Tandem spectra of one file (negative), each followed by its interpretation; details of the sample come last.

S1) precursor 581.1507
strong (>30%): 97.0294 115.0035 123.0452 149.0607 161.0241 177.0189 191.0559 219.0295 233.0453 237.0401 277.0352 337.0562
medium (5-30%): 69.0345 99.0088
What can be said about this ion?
Ion formula probably C26H29O15-. Collision energy 27.5.
Annotated peaks: 69.0345: C4H5O-; 97.0294: C5H5O2-; 99.0088: C4H3O3-; 115.0035: C4H3O4-; 123.0452: C7H7O2-; 149.0607: C9H9O2-; 161.0241: C9H5O3-; 177.0189: C9H5O4-; 191.0559: C7H11O6-; 219.0295: C11H7O5-; 233.0453: C12H9O5-; 237.0401: C11H9O6-; 277.0352: C13H9O7-; 337.0562: C15H13O9-

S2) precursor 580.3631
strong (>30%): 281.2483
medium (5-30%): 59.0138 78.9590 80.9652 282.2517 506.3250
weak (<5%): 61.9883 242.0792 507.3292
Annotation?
A weak lead: LPC 18:1, C26H52NO7P, [M+CH3COO]-. Collision energy 27.5.
Annotated peaks: 59.0138: C2H3O2-; 78.9590: O3P-; 281.2483: C18H33O2-; 506.3250: C25H49NO7P- loss of C3H6O2

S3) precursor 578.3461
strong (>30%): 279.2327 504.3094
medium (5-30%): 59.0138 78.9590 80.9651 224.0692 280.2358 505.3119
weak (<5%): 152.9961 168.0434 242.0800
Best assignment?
A weak lead: LPC 18:2, C26H50NO7P, [M+CH3COO]-. Collision energy 27.5.
Annotated peaks: 59.0138: C2H3O2-; 78.9590: O3P-; 224.0692: C7H15NO5P-; 279.2327: C18H31O2-; 504.3094: C25H47NO7P- loss of C3H6O2

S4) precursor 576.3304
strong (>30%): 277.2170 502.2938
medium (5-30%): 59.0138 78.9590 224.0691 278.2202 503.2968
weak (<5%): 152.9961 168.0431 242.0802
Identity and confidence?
Ion C28H51NO9P-, likely [M+CH3COO]- of C26H48NO7P; structure open. Collision energy 27.5.
Annotated peaks: 59.0138: C2H3O2-; 78.9590: O3P-; 168.0431: C4H11NO4P-; 224.0691: C7H15NO5P-; 277.2170: C18H29O2-; 502.2938: C25H45NO7P- loss of C3H6O2

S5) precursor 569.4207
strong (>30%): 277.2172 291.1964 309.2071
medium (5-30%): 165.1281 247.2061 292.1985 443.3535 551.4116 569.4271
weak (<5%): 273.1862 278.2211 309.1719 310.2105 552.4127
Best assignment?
Ion formula probably C36H57O5-. Collision energy 27.5.
Annotated peaks: 165.1281: C11H17O-; 273.1862: C18H25O2-; 277.2172: C18H29O2-; 291.1964: C18H27O3-; 309.1719: C17H25O5-; 309.2071: C18H29O4-; 443.3535: C29H47O3-; 551.4116: C36H55O4- loss of H2O; 569.4271: precursor

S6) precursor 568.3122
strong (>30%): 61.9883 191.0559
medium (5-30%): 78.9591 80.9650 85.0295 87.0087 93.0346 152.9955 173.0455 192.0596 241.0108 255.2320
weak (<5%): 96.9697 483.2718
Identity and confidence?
Ion formula probably C29H46NO10-. Collision energy 27.5.
Annotated peaks: 85.0295: C4H5O2-; 87.0087: C3H3O3-; 93.0346: C6H5O-; 173.0455: C7H9O5-; 191.0559: C7H11O6-

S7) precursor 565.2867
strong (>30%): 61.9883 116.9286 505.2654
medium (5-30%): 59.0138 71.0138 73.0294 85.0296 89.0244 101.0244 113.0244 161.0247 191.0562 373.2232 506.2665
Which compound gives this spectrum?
Composition C26H45O13-; not identified further. Some main peaks are unassigned, so the spectrum may be mixed. Collision energy 27.5.

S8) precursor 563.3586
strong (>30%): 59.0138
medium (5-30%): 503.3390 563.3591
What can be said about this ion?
Ion C32H51O8-, likely [M-H]- of C32H52O8; structure open. Collision energy 27.5.
Annotated peaks: 59.0138: C2H3O2-; 503.3390: C30H47O6- loss of C2H4O2; 563.3591: precursor

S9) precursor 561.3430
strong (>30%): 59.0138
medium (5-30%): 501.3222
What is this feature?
Ion C32H49O8-, likely [M-H]- of C32H50O8; structure open. Collision energy 27.5.
Annotated peaks: 59.0138: C2H3O2-; 501.3222: C30H45O6- loss of C2H4O2
Ranked candidates for C32H50O8 [M-H]-: Hemslecin A, CC(=O)OC(C)(C)CCC(=O)C(C)(O)C1C(O)CC2(C)C3CC=C4C(CC(O)C(O)C4(C)C)C3(C)C(=O)CC12C (0.16); not listed (0.84)

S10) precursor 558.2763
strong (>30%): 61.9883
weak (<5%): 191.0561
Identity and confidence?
Candidate ion formulas, none certain: C23H44NO14-, score 0.79. Collision energy 27.5.

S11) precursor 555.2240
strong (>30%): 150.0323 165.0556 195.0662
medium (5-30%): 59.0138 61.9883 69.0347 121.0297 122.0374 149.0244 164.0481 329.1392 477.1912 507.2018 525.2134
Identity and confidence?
[M-H]- of C30H36O10; a weak lead is COc1cc(CC2COC(c3ccc(OC(CO)C(O)c4ccc(O)c(OC)c4)c(OC)c3)C2CO)ccc1O or something close to it. Collision energy 27.5.
Annotated peaks: 59.0138: C2H3O2-; 69.0347: C4H5O-; 121.0297: C7H5O2-; 122.0374: C7H6O2-•; 149.0244: C8H5O3-; 150.0323: C8H6O3-•; 165.0556: C9H9O3-; 195.0662: C10H11O4-; 329.1392: C19H21O5-; 477.1912: C28H29O7- loss of C2H6O3; 507.2018: C29H31O8- loss of CH4O2; 525.2134: C29H33O9- loss of CH2O
Ranked candidates for C30H36O10 [M-H]-: COc1cc(CC2COC(c3ccc(OC(CO)C(O)c4ccc(O)c(OC)c4)c(OC)c3)C2CO)ccc1O (0.20); COc1cc(C(O)C(CO)Oc2ccc(CC3COC(c4ccc(O)c(OC)c4)C3CO)cc2OC)ccc1O (0.03); not listed (0.77)

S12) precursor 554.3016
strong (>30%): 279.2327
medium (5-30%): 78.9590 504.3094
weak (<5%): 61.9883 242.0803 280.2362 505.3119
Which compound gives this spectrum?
Likely the lipid LPC 18:2 (C26H50NO7P, [M+Cl]-). Collision energy 27.5.
Annotated peaks: 279.2327: C18H31O2-

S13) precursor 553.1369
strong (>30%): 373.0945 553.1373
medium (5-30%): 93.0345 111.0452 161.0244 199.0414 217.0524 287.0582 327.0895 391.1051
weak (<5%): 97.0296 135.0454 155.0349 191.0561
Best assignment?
Low-mass fragments fit 111.0452 C6H7O2-, 97.0296 C5H5O2-, 93.0345 C6H5O-. Commonly read as 93.0345 (phenolate), though other structures fit. Collision energy 27.5.

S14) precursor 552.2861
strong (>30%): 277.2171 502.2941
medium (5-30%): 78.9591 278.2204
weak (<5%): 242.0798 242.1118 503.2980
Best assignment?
A weak lead: LPC 18:3, C26H48NO7P, [M+Cl]-. Collision energy 27.5.
Annotated peaks: 277.2171: C18H29O2-

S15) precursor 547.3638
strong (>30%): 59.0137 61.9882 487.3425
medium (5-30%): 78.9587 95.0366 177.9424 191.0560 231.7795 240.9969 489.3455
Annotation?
Precursor loses C2H4O2 to 487.3425. Low-mass fragments fit 95.0366 C3H3N4-, 59.0137 C2H3O2-. Collision energy 27.5.

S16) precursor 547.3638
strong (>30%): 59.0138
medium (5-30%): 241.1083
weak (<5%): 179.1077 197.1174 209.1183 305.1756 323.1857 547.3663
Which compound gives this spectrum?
Ion formula probably C32H51O7-. Collision energy 27.5.
Annotated peaks: 59.0138: C2H3O2-; 241.1083: C12H17O5-; 305.1756: C18H25O4-; 547.3663: precursor
Ranked candidates for C32H52O7 [M-H]-: 8,9-epoxy-FD-892, CC1=CC(C)C(O)C2OC2CCC=CCC(C(C)CC=CCC(O)C(C)C(O)C(C)C(C)O)OC(=O)C(C)=C1 (0.15); not listed (0.85)

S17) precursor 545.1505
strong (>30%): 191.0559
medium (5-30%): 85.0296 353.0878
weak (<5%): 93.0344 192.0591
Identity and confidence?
Ion formula probably C23H29O15-. Collision energy 27.5.
Annotated peaks: 85.0296: C4H5O2-; 191.0559: C7H11O6-; 353.0878: C16H17O9-

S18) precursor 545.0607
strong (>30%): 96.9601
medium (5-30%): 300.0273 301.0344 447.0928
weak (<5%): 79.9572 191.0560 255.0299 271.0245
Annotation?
Reads as inorganic or metal-containing ion. Collision energy 27.5.

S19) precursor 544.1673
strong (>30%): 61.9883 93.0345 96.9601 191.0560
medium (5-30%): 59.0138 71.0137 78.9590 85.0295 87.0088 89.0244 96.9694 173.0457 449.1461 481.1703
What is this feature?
Low-mass fragments fit 93.0345 C6H5O-, 89.0244 C3H5O3-, 87.0088 C3H3O3-, 85.0295 C4H5O2-, 71.0137 C3H3O2-, 59.0138 C2H3O2-. Commonly read as 93.0345 (phenolate), though other structures fit. Collision energy 27.5.

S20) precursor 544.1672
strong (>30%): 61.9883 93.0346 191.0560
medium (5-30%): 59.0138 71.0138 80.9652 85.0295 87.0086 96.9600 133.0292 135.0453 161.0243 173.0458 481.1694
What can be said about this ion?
Low-mass fragments fit 173.0458 C7H9O5-, 93.0346 C6H5O-, 87.0086 C3H3O3-, 85.0295 C4H5O2-, 71.0138 C3H3O2-, 59.0138 C2H3O2-. Commonly read as 93.0346 (phenolate), though other structures fit. Collision energy 27.5.

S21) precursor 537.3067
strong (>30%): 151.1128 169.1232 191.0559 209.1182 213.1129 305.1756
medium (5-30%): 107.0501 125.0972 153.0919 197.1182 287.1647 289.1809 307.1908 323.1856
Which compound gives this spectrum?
Ion formula probably C29H45O9-. Collision energy 27.5.
Annotated peaks: 107.0501: C7H7O-; 125.0972: C8H13O-; 151.1128: C10H15O-; 153.0919: C9H13O2-; 169.1232: C10H17O2-; 191.0559: C7H11O6-; 197.1182: C11H17O3-; 209.1182: C12H17O3-; 213.1129: C11H17O4-; 289.1809: C18H25O3-; 305.1756: C18H25O4-

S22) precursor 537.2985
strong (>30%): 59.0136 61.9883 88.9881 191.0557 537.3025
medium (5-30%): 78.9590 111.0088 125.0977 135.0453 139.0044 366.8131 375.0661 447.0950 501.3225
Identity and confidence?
Precursor loses HCl to 501.3225. Low-mass fragments fit 125.0977 C8H13O-, 111.0088 C5H3O3-, 59.0136 C2H3O2-. Collision energy 27.5.

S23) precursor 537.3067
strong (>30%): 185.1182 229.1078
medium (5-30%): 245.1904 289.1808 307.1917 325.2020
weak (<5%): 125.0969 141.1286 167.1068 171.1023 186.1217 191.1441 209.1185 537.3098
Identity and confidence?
Ion formula probably C29H45O9-. Collision energy 27.5.
Annotated peaks: 125.0969: C8H13O-; 141.1286: C9H17O-; 171.1023: C9H15O3-; 185.1182: C10H17O3-; 229.1078: C11H17O5-; 289.1808: C18H25O3-; 307.1917: C18H27O4-; 325.2020: C18H29O5-; 537.3098: precursor

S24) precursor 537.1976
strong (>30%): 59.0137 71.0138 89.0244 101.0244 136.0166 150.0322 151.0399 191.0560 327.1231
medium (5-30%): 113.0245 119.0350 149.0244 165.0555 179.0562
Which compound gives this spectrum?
Likely Tanegoside (Not validated), COc1cc(C2OCC(C(OC3OC(CO)C(O)C(O)C3O)c3ccc(O)c(OC)c3)C2CO)ccc1O or a close isomer (C26H34O12, [M-H]-). Collision energy 27.5.
Annotated peaks: 59.0137: C2H3O2-; 71.0138: C3H3O2-; 89.0244: C3H5O3-; 101.0244: C4H5O3-; 113.0245: C5H5O3-; 119.0350: C4H7O4-; 136.0166: C7H4O3-•; 149.0244: C8H5O3-; 150.0322: C8H6O3-•; 151.0399: C8H7O3-; 165.0555: C9H9O3-; 179.0562: C6H11O6-; 191.0560: C7H11O6-
Ranked candidates for C26H34O12 [M-H]-: Tanegoside (Not validated), COc1cc(C2OCC(C(OC3OC(CO)C(O)C(O)C3O)c3ccc(O)c(OC)c3)C2CO)ccc1O (0.15); COc1cc(C(O)C2COC(c3ccc(O)c(OC)c3)C2COC2OC(CO)C(O)C(O)C2O)ccc1O (0.04); not listed (0.81)

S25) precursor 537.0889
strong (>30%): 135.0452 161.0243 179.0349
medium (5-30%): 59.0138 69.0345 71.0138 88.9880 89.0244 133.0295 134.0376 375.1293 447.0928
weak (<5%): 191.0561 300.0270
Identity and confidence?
Low-mass fragments fit 89.0244 C3H5O3-, 71.0138 C3H3O2-, 69.0345 C4H5O-, 59.0138 C2H3O2-. Collision energy 27.5.

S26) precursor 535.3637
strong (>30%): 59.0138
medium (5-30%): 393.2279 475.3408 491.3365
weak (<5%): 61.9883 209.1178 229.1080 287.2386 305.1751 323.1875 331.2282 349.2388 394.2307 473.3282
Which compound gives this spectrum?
Ion formula probably C31H51O7-. Collision energy 27.5.
Annotated peaks: 59.0138: C2H3O2-; 209.1178: C12H17O3-; 331.2282: C21H31O3-; 393.2279: C22H33O6-

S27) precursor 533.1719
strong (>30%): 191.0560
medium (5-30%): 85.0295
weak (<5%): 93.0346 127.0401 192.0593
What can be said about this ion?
Ion formula probably C19H33O17-. Collision energy 27.5.
Annotated peaks: 85.0295: C4H5O2-; 191.0560: C7H11O6-

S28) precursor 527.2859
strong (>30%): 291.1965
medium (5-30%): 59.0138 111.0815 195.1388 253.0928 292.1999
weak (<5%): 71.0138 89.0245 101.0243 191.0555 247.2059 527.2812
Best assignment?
Ion C27H43O10-, likely [M-H]- of C27H44O10; structure open. Likely class: Fatty Acyls. Collision energy 27.5.
Annotated peaks: 59.0138: C2H3O2-; 71.0138: C3H3O2-; 101.0243: C4H5O3-; 111.0815: C7H11O-; 195.1388: C12H19O2-; 253.0928: C9H17O8-; 291.1965: C18H27O3-; 527.2812: precursor

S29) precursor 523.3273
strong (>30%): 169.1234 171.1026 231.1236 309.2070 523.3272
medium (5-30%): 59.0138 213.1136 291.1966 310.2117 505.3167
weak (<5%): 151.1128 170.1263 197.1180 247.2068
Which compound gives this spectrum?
Ion formula probably C29H47O8-. Collision energy 27.5.
Annotated peaks: 59.0138: C2H3O2-; 169.1234: C10H17O2-; 171.1026: C9H15O3-; 213.1136: C11H17O4-; 231.1236: C11H19O5-; 291.1966: C18H27O3-; 309.2070: C18H29O4-; 505.3167: C29H45O7- loss of H2O; 523.3272: precursor

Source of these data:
Species named by the depositors: Nyssa sinensis
Mass spectrometer: Q Exactive
Project: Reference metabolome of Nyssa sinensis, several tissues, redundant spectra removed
